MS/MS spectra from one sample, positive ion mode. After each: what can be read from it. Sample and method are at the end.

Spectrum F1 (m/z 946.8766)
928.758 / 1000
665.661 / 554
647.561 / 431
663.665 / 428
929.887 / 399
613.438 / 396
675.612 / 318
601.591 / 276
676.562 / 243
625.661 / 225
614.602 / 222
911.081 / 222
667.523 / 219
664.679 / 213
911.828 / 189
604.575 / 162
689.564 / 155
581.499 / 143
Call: Ion formula probably C60H116NO6+. Elutes at 28.1 min.

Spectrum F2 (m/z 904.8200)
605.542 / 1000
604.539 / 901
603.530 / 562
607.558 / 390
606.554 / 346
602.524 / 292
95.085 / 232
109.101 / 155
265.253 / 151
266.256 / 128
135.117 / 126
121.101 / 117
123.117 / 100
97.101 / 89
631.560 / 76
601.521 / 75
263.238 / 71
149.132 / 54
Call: Ion formula C57H108NO6+; adduct and structure open. What was isolated is the M+2 isotope of that ion. Elutes at 28.2 min.

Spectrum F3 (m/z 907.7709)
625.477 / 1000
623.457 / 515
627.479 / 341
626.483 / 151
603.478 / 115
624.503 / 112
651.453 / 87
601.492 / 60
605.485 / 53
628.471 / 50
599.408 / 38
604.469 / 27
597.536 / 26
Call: Ion formula C54H103N2O8+; adduct and structure open. This scan alone may not settle the call. Elutes at 28.2 min.

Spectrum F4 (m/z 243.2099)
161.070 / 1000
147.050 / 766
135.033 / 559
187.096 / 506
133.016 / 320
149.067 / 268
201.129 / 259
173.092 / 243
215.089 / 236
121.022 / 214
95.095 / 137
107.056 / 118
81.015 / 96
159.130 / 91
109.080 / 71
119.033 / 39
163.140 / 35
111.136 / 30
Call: Ion formula C18H27+; adduct and structure open. This scan alone may not settle the call. Some main peaks are unassigned, so the spectrum may be mixed. Elutes at 28.3 min.

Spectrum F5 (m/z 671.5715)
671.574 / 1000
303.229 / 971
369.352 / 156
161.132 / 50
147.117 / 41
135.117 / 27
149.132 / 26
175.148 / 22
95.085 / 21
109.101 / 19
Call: Tentatively the lipid CE 18:2 (C45H76O2, [M+Na]+). Elutes at 28.4 min.
Fragment ions: 147.117 = C11H15+ | 161.132 = C12H17+ | 303.229 = C18H32NaO2+ | 369.352 = C27H45+ | 671.574 = C45H76NaO2+ (precursor)

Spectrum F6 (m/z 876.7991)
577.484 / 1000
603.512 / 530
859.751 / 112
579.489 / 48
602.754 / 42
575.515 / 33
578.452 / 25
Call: Ion formula probably C55H106NO6+. Elutes at 28.4 min.
Fragment ions: 577.484 = C36H65O5+

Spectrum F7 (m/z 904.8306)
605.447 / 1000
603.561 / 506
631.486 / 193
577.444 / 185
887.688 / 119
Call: Ion formula probably C57H110NO6+. Some main peaks are unassigned, so the spectrum may be mixed. Elutes at 28.5 min.

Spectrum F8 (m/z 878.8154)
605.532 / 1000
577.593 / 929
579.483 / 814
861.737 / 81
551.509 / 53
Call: Ion formula C55H108NO6+; adduct and structure open. Class: Glycerolipids. Elutes at 28.5 min.
Fragment ions: 577.593 = C39H77O2+ | 579.483 = C35H65NO5+•

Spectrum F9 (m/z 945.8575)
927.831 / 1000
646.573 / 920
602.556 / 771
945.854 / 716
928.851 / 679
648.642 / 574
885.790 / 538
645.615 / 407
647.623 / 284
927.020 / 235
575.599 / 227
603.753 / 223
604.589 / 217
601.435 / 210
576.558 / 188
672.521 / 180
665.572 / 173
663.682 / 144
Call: Ion formula probably C59H113N2O6+. Another ion of the same compound would help confirm this. Elutes at 28.5 min.

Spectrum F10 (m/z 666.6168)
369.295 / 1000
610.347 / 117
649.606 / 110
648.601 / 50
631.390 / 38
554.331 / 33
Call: Ion formula probably C45H80NO2+. This scan alone may not settle the call. Some main peaks are unassigned, so the spectrum may be mixed. Elutes at 28.6 min.

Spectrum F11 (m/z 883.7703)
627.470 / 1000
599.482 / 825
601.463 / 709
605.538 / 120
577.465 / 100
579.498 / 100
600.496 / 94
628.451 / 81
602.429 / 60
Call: Ion formula C55H104NaO6+; adduct and structure open. This scan alone may not settle the call. Some main peaks are unassigned, so the spectrum may be mixed. Elutes at 28.6 min.

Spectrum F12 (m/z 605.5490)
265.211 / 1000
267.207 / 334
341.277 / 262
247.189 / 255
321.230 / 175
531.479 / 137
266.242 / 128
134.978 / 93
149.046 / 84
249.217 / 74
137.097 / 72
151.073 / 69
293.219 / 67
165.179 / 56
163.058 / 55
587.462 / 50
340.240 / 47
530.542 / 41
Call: Ion formula probably C39H73O4+. Some main peaks are unassigned, so the spectrum may be mixed. Elutes at 28.6 min.

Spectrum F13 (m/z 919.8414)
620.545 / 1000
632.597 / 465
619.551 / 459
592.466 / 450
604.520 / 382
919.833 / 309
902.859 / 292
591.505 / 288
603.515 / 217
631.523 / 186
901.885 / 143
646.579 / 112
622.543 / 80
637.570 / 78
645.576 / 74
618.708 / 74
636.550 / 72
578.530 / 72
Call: Ion formula probably C57H111N2O6+. Another ion of the same compound would help confirm this. Elutes at 28.6 min.

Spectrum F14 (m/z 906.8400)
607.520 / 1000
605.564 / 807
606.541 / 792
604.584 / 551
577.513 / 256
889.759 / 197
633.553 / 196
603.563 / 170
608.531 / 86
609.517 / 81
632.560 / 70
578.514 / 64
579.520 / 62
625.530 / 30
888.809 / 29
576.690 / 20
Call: Ion formula probably C57H110NO6+. What was isolated is the M+2 isotope of that ion. Elutes at 28.7 min.

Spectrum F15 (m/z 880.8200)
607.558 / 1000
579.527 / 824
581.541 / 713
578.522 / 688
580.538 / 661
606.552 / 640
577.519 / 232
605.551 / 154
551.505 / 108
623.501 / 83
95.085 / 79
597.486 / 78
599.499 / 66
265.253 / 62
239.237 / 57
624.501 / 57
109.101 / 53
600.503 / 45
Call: Ion formula probably C55H108NO6+. What was isolated is the M+2 isotope of that ion. Elutes at 28.7 min.

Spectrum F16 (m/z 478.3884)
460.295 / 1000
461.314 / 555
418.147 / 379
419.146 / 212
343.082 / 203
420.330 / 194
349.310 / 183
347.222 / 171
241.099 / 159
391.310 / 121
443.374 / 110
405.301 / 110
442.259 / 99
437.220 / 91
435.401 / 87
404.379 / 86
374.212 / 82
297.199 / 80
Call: Ion formula probably C29H52NO4+. This scan alone may not settle the call. Some main peaks are unassigned, so the spectrum may be mixed. Elutes at 28.8 min.

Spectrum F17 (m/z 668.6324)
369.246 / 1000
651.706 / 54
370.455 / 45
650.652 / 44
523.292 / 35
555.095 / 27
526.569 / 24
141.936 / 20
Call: Ion formula probably C45H82NO2+. This scan alone may not settle the call. Some main peaks are unassigned, so the spectrum may be mixed. Elutes at 28.9 min.

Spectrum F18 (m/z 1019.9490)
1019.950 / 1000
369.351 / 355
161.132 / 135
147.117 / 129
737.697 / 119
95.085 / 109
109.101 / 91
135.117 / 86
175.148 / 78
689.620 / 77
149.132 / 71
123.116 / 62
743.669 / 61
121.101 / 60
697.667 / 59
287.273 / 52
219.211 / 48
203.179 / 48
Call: Ion C72H123O2+, likely [M+H]+ of C72H122O2; structure open. This scan alone may not settle the call. Elutes at 28.9 min.
Fragment ions: 95.085 = C7H11+ | 109.101 = C8H13+ | 121.101 = C9H13+ | 123.116 = C9H15+ | 135.117 = C10H15+ | 147.117 = C11H15+ | 149.132 = C11H17+ | 161.132 = C12H17+ | 175.148 = C13H19+ | 203.179 = C15H23+ | 219.211 = C16H27+ | 287.273 = C21H35+ | 369.351 = C27H45+ | 689.620 = C48H81O2+ | 697.667 = C51H85+ | 737.697 = C54H89+ | 743.669 = C52H87O2+ | 1019.950 = C72H123O2+ (precursor)
Candidates for C72H122O2 [M+H]+, with the chance of each: CC(C)CCCC(C)C1CCC2C3CC=C4CC(CCCCCCCCC=CCCCCCCCC(=O)OC5CCC6(C)C(=CCC7C6CCC6(C)C(C(C)CCCC(C)C)CCC76)C5)CCC4(C)C3CCC12C: 0.25 | other: 0.75

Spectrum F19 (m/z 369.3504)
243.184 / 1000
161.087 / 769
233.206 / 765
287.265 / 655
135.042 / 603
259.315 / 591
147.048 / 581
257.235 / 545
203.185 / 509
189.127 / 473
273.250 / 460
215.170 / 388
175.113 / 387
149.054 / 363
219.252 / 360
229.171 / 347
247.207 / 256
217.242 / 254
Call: Ion formula C27H45+; adduct and structure open. This scan alone may not settle the call. Some main peaks are unassigned, so the spectrum may be mixed. Elutes at 29.0 min.

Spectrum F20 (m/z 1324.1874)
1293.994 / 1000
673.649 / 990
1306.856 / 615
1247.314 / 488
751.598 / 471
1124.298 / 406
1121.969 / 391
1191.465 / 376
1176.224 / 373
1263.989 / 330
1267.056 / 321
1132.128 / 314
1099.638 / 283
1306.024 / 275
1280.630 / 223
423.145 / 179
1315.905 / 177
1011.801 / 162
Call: Ion formula probably C90H156NaO4+. Another ion of the same compound would help confirm this. Elutes at 29.0 min.

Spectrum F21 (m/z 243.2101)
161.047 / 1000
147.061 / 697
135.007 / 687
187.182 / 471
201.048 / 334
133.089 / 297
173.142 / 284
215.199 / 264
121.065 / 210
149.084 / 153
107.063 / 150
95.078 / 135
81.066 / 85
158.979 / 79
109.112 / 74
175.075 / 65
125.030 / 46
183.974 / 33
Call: Ion formula C18H27+; adduct and structure open. This scan alone may not settle the call. Some main peaks are unassigned, so the spectrum may be mixed. Elutes at 29.0 min.

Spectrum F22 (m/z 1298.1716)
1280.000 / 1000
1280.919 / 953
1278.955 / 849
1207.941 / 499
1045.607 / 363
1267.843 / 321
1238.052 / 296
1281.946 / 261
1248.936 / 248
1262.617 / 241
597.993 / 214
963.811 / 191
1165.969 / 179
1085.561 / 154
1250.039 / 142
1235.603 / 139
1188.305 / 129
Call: Ion formula probably C90H153O4+. Another ion of the same compound would help confirm this. Elutes at 29.1 min.

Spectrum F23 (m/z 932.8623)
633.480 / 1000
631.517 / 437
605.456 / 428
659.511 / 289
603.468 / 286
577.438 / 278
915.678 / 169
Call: Ion formula C59H114NO6+; adduct and structure open. This scan alone may not settle the call. Some main peaks are unassigned, so the spectrum may be mixed. Elutes at 29.1 min.

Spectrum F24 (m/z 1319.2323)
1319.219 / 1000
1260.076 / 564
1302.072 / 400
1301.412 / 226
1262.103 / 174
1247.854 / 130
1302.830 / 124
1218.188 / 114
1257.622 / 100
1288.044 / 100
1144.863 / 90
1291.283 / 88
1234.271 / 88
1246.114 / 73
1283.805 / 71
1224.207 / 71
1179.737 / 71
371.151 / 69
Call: Ion formula probably C90H160NO4+. Another ion of the same compound would help confirm this. Some main peaks are unassigned, so the spectrum may be mixed. Elutes at 29.1 min.

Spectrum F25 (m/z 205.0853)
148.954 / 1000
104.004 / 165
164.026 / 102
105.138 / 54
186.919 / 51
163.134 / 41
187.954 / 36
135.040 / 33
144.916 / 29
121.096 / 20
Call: Ion formula C12H13O3+; adduct and structure open. May be an in-source fragment. Some main peaks are unassigned, so the spectrum may be mixed. Elutes at 29.2 min.

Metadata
Source: Homo sapiens
Mass spectrometer: LTQ Velos ETD
Material: blood plasma
Clinical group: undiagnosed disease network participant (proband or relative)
Method: LC-MS/MS lipidomics positive mode
Data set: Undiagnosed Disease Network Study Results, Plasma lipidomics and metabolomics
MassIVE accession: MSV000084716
